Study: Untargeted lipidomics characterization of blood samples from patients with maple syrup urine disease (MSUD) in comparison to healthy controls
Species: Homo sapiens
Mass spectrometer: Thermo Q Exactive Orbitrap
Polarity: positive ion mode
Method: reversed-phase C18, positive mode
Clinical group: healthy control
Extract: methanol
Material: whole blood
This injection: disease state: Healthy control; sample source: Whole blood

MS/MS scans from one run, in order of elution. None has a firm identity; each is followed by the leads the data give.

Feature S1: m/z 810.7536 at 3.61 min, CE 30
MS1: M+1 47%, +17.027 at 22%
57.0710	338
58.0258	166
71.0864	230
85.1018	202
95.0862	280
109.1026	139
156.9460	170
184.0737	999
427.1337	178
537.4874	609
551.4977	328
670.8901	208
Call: No formula scored well. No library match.

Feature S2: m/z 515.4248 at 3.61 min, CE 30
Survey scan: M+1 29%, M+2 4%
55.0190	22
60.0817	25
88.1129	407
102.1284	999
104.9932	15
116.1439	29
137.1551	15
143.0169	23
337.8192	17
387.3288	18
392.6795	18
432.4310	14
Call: Formula candidates: C29H59N2O3S+, score 0.28. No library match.

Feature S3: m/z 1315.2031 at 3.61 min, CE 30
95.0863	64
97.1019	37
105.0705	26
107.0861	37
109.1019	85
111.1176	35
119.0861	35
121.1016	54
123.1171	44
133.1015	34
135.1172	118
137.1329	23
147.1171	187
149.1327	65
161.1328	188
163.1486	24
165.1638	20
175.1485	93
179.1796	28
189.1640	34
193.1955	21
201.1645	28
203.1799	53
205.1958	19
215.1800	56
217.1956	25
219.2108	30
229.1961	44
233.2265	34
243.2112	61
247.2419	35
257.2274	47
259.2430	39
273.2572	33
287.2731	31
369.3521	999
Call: Ion formula C90H156NO4+; adduct and structure open. Another ion of the same compound would help confirm this.

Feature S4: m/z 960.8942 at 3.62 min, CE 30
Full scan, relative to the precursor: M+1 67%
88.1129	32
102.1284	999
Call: Best ion formula, uncertain: C61H118NO6+.

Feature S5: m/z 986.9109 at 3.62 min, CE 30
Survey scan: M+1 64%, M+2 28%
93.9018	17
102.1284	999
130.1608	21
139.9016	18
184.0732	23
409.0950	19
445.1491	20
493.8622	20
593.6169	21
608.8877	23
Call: Best ion formula, uncertain: C63H120NO6+.

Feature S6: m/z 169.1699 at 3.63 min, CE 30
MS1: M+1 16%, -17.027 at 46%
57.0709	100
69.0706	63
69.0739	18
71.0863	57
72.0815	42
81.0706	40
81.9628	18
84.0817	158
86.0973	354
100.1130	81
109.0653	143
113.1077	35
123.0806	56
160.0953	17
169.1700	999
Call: Ion C10H21N2+, likely [M+H]+ of C10H20N2; structure open.
Annotated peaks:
- m/z 169.1700 C10H21N2+ precursor
- m/z 113.1077 C6H13N2+
- m/z 100.1130 C6H14N+
- m/z 86.0973 C5H12N+
- m/z 84.0817 C5H10N+
- m/z 81.0706 C6H9+
- m/z 72.0815 C4H10N+
- m/z 71.0863 C5H11+
- m/z 69.0706 C5H9+
- m/z 57.0709 C4H9+

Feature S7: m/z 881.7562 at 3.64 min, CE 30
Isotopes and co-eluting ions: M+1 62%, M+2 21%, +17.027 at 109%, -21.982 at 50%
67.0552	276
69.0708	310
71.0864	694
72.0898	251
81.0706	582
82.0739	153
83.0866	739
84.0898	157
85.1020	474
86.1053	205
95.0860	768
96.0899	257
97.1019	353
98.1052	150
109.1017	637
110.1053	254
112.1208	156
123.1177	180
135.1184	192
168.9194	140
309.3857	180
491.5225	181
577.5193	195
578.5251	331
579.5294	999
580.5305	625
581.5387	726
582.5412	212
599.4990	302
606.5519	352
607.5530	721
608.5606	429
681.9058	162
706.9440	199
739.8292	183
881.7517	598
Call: No formula scored well. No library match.

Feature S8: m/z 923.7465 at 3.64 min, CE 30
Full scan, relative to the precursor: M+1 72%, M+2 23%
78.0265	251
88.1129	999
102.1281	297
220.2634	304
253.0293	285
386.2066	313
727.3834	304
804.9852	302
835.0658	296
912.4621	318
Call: Ion formula C57H104KO6+; adduct and structure open. Another ion of the same compound would help confirm this. Much of the strong signal is not assigned to this ion.
